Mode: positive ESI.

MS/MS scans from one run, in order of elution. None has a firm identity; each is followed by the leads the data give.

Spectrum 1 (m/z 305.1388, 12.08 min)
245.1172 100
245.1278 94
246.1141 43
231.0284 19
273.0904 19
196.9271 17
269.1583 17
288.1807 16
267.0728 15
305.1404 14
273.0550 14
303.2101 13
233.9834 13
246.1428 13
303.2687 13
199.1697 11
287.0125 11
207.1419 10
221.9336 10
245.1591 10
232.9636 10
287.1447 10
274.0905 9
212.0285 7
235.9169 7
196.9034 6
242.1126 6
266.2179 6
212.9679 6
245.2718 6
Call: Precursor loses HCl to 269.1583, C2H4O2 to 245.1172.

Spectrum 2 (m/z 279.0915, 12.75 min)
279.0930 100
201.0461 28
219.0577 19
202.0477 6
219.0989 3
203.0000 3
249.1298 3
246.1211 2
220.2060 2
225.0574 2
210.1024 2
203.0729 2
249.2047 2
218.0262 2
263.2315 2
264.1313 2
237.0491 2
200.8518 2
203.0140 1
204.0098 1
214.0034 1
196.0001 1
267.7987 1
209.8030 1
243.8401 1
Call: Formula candidates: C12H12FN4O3+ 0.09.

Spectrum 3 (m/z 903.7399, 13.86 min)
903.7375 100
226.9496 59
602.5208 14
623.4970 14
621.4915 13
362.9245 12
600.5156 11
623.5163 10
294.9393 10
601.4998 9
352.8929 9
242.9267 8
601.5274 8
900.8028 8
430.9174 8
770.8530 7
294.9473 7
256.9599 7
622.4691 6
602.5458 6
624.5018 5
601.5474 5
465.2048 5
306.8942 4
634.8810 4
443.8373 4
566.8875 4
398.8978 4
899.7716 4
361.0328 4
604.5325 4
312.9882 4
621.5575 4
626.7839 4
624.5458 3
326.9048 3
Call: Composition C57H100NaO6+; not identified further. This ion alone may not settle the call.

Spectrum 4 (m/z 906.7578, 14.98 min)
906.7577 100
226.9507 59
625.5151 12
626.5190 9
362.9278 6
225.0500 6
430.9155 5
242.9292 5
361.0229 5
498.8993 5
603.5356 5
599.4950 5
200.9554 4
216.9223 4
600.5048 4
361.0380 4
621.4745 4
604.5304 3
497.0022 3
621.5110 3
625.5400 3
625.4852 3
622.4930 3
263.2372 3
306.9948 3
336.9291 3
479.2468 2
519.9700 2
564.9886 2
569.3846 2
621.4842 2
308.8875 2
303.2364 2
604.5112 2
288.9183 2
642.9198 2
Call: Best ion formula, uncertain: C58H100NO6+.

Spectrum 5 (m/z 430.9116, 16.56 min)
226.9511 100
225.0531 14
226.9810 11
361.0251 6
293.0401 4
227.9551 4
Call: Reads as inorganic or metal-containing ion. Estimated probability 0.80.

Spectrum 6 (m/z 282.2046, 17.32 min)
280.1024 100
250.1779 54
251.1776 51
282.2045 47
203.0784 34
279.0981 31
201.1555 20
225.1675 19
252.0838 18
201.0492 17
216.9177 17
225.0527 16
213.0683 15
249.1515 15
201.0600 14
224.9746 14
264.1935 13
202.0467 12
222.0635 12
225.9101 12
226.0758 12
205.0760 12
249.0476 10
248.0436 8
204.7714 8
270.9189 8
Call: Precursor loses H2O to 264.1935, CH4O to 250.1779.

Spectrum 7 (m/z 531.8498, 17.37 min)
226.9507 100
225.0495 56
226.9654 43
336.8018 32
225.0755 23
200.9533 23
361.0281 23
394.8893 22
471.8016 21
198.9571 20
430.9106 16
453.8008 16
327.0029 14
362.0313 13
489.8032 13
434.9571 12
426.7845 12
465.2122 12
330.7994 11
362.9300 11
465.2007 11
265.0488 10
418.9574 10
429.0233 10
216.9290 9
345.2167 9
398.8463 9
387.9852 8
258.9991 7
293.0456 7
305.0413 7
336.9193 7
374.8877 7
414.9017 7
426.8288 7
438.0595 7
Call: Precursor loses C3H6 to 489.8032, C6H6 to 453.8008.

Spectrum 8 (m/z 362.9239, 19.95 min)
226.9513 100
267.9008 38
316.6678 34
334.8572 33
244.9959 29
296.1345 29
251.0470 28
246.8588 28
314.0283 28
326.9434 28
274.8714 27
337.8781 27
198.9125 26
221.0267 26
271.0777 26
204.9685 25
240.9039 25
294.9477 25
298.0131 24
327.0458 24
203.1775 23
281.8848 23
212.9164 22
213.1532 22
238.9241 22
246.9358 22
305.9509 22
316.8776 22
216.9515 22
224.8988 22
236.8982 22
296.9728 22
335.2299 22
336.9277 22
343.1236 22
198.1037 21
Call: Precursor loses HCl to 326.9434, C2H6O to 316.8776.

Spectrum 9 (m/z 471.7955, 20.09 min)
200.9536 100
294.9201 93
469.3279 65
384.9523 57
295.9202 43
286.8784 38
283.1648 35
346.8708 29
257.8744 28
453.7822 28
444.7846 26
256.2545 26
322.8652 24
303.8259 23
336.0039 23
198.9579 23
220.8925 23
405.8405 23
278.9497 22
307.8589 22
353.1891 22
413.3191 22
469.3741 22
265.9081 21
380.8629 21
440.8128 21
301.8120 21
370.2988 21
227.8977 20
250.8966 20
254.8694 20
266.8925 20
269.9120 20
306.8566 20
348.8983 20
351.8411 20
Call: Precursor loses H2O to 453.7822, HCN to 444.7846.
